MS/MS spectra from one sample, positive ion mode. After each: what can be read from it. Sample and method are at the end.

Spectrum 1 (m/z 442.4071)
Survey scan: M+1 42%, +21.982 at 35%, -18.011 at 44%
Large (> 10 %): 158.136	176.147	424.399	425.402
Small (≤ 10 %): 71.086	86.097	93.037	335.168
Fragments with one fitting formula: 86.097 C5H12N+. No formula scored well. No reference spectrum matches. Retention time: 16.7 min. CE 30.

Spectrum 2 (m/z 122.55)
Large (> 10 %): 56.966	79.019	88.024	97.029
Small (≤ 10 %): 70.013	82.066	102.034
No formula scored well. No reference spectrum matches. The spectrum may be mixed. Retention time: 16.8 min. CE 30.

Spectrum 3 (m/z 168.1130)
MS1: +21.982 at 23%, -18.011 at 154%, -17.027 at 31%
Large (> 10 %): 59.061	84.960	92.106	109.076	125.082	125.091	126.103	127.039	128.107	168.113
Fragments with one fitting formula: 126.103 C6H12N3+, 125.082 C5H9N4+, 109.076 C6H9N2+, 59.061 C2H7N2+. No formula scored well. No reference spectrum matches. Retention time: 16.7 min. CE 30.

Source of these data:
Organism or sample type: Zea mays
MS platform: Thermo Q Exactive Orbitrap
Treatment: control temperature (normal day / normal night)
Time: 16 days after pollination
Method: positive mode
Material: Maize kernel
Run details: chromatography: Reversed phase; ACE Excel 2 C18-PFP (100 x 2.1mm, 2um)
Project: 2014 Biotron Experiment Metabolites
Accession: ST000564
